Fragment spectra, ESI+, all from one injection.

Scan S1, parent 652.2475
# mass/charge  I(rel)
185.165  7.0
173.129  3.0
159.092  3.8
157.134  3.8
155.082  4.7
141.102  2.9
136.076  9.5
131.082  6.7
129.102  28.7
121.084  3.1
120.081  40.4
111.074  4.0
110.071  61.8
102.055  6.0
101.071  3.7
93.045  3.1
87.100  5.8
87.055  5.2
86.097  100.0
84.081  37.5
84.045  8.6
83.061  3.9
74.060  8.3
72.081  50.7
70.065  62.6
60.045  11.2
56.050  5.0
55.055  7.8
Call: By mass alone: 136.076 C8H10NO+, 131.082 C5H11N2O2+, 129.102 C6H13N2O+, 120.081 C8H10N+, 110.071 C5H8N3+, 102.055 C4H8NO2+, 87.055 C3H7N2O+, 86.097 C5H12N+, 84.081 C5H10N+, 84.045 C4H6NO+, 74.060 C3H8NO+, 72.081 C4H10N+, 70.065 C4H8N+, 60.045 C2H6NO+, 56.050 C3H6N+, 55.055 C4H7+. It comes off at 4.5 min.

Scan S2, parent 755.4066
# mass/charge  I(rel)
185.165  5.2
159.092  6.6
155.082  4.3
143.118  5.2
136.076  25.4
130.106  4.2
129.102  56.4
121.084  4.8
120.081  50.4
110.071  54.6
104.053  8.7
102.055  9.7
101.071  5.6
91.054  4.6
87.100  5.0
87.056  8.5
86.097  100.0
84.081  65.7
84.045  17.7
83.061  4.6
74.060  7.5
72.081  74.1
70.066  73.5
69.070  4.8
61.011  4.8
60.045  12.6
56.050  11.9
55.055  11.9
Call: By mass alone: 159.092 C10H11N2+, 143.118 C7H15N2O+, 136.076 C8H10NO+, 129.102 C6H13N2O+, 120.081 C8H10N+, 110.071 C5H8N3+, 102.055 C4H8NO2+, 101.071 C4H9N2O+, 87.056 C3H7N2O+, 86.097 C5H12N+, 84.081 C5H10N+, 84.045 C4H6NO+, 74.060 C3H8NO+, 72.081 C4H10N+, 70.066 C4H8N+, 60.045 C2H6NO+, 56.050 C3H6N+, 55.055 C4H7+. It comes off at 4.5 min.

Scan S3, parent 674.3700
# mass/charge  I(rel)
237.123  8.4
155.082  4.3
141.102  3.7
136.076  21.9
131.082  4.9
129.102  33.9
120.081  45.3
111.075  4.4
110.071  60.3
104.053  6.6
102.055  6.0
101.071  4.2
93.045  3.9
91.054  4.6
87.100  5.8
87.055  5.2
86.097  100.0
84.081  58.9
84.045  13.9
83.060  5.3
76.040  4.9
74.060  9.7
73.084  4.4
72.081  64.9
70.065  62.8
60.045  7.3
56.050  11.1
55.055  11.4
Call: By mass alone: 136.076 C8H10NO+, 129.102 C6H13N2O+, 120.081 C8H10N+, 110.071 C5H8N3+, 102.055 C4H8NO2+, 87.055 C3H7N2O+, 86.097 C5H12N+, 84.081 C5H10N+, 84.045 C4H6NO+, 83.060 C4H7N2+, 74.060 C3H8NO+, 72.081 C4H10N+, 70.065 C4H8N+, 60.045 C2H6NO+, 56.050 C3H6N+, 55.055 C4H7+. It comes off at 4.6 min.

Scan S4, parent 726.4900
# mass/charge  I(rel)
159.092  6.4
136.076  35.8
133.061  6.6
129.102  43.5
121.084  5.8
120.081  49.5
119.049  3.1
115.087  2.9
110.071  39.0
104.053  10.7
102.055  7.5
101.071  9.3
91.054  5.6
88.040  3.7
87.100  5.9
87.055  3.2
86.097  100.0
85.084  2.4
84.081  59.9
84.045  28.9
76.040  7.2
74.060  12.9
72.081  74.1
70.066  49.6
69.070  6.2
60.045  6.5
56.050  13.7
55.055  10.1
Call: Candidate ion formulas, none certain: C38H68N3O10+ (97% of fragment height). By mass alone: 159.092 C10H11N2+, 136.076 C8H10NO+, 129.102 C6H13N2O+, 120.081 C8H10N+, 110.071 C5H8N3+, 102.055 C4H8NO2+, 101.071 C4H9N2O+, 91.054 C7H7+, 86.097 C5H12N+, 84.081 C5H10N+, 84.045 C4H6NO+, 76.040 C2H6NO2+, 74.060 C3H8NO+, 72.081 C4H10N+, 70.066 C4H8N+, 69.070 C5H9+, 60.045 C2H6NO+, 56.050 C3H6N+, 55.055 C4H7+. It comes off at 4.6 min.

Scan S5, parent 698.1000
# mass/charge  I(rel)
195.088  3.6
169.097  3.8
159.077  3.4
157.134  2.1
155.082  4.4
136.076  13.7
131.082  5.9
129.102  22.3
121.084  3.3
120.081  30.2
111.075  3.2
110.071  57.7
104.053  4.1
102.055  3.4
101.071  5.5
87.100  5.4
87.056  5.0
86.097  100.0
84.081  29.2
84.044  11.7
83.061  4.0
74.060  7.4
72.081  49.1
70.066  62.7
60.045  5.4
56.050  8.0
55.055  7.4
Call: Candidate ion formulas, none certain: C19H28N3O25+ (95% of fragment height). By mass alone: 136.076 C8H10NO+, 131.082 C5H11N2O2+, 129.102 C6H13N2O+, 120.081 C8H10N+, 110.071 C5H8N3+, 101.071 C4H9N2O+, 86.097 C5H12N+, 84.081 C5H10N+, 84.044 C4H6NO+, 74.060 C3H8NO+, 72.081 C4H10N+, 70.066 C4H8N+, 60.045 C2H6NO+, 56.050 C3H6N+, 55.055 C4H7+. It comes off at 4.7 min.

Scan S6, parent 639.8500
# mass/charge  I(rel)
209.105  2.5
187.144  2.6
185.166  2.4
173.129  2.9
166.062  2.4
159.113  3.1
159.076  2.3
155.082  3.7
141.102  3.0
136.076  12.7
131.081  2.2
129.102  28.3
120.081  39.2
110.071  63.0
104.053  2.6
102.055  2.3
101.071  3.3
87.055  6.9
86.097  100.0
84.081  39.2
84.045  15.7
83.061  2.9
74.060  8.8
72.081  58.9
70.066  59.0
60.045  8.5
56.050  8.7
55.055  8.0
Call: By mass alone: 136.076 C8H10NO+, 120.081 C8H10N+, 110.071 C5H8N3+, 87.055 C3H7N2O+, 86.097 C5H12N+, 84.081 C5H10N+, 84.045 C4H6NO+, 74.060 C3H8NO+, 72.081 C4H10N+, 70.066 C4H8N+, 60.045 C2H6NO+, 56.050 C3H6N+, 55.055 C4H7+. It comes off at 4.7 min.

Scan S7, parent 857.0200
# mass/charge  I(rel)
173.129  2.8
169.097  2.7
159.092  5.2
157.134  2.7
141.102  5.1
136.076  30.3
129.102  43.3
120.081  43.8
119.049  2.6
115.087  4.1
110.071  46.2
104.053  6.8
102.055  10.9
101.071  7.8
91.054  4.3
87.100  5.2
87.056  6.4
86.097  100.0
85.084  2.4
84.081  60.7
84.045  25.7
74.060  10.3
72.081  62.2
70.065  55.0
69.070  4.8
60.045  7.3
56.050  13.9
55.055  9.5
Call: By mass alone: 159.092 C10H11N2+, 141.102 C7H13N2O+, 136.076 C8H10NO+, 129.102 C6H13N2O+, 120.081 C8H10N+, 110.071 C5H8N3+, 102.055 C4H8NO2+, 101.071 C4H9N2O+, 87.056 C3H7N2O+, 86.097 C5H12N+, 84.081 C5H10N+, 84.045 C4H6NO+, 74.060 C3H8NO+, 72.081 C4H10N+, 70.065 C4H8N+, 60.045 C2H6NO+, 56.050 C3H6N+, 55.055 C4H7+. It comes off at 4.7 min.

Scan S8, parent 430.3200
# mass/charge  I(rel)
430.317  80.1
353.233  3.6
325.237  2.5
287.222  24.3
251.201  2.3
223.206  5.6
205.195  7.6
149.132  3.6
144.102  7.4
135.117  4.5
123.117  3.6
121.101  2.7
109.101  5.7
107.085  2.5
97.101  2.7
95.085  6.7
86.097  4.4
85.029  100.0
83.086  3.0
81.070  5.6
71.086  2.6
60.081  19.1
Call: By mass alone: 144.102 C7H14NO2+, 109.101 C8H13+, 95.085 C7H11+, 85.029 C4H5O2+, 81.070 C6H9+, 60.081 C3H10N+. It comes off at 4.8 min.

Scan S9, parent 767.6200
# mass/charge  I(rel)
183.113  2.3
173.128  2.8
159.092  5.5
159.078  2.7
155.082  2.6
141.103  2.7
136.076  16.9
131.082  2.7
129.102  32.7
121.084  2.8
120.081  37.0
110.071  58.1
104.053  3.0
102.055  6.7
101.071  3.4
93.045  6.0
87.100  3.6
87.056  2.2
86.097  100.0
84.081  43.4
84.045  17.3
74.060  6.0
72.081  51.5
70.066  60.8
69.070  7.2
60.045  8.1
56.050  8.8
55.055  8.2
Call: By mass alone: 159.092 C10H11N2+, 136.076 C8H10NO+, 129.102 C6H13N2O+, 120.081 C8H10N+, 110.071 C5H8N3+, 102.055 C4H8NO2+, 93.045 C5H5N2+, 86.097 C5H12N+, 84.081 C5H10N+, 84.045 C4H6NO+, 74.060 C3H8NO+, 72.081 C4H10N+, 70.066 C4H8N+, 69.070 C5H9+, 60.045 C2H6NO+, 56.050 C3H6N+, 55.055 C4H7+. It comes off at 4.9 min.

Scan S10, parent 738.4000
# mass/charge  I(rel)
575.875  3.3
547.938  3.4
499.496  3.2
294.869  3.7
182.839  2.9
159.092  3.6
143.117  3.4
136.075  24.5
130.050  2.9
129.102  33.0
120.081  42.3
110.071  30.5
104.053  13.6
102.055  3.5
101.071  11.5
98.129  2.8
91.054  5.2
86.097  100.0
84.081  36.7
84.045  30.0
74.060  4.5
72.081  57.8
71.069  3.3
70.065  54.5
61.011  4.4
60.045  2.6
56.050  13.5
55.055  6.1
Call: By mass alone: 129.102 C6H13N2O+, 120.081 C8H10N+, 110.071 C5H8N3+, 101.071 C4H9N2O+, 91.054 C7H7+, 86.097 C5H12N+, 84.081 C5H10N+, 84.045 C4H6NO+, 72.081 C4H10N+, 70.065 C4H8N+, 56.050 C3H6N+, 55.055 C4H7+. It comes off at 5.2 min.

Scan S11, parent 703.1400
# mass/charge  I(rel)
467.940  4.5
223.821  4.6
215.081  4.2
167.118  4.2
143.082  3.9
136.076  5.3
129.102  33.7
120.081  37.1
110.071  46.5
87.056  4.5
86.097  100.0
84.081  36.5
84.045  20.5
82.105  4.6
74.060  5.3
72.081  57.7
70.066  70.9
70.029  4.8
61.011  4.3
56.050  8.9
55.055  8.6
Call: By mass alone: 136.076 C8H10NO+, 120.081 C8H10N+, 110.071 C5H8N3+, 86.097 C5H12N+, 84.081 C5H10N+, 84.045 C4H6NO+, 74.060 C3H8NO+, 72.081 C4H10N+, 70.066 C4H8N+, 56.050 C3H6N+, 55.055 C4H7+. It comes off at 5.3 min.

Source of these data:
Species: Mus musculus
Mass spectrometer: Q Exactive
Study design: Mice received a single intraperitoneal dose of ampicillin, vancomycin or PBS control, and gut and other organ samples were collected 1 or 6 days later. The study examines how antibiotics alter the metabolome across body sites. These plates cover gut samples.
Extract: methanol-water (1:1)
Method: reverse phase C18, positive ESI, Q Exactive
Material: colon
Dataset: ABX 3D Mouse Plates 1-16
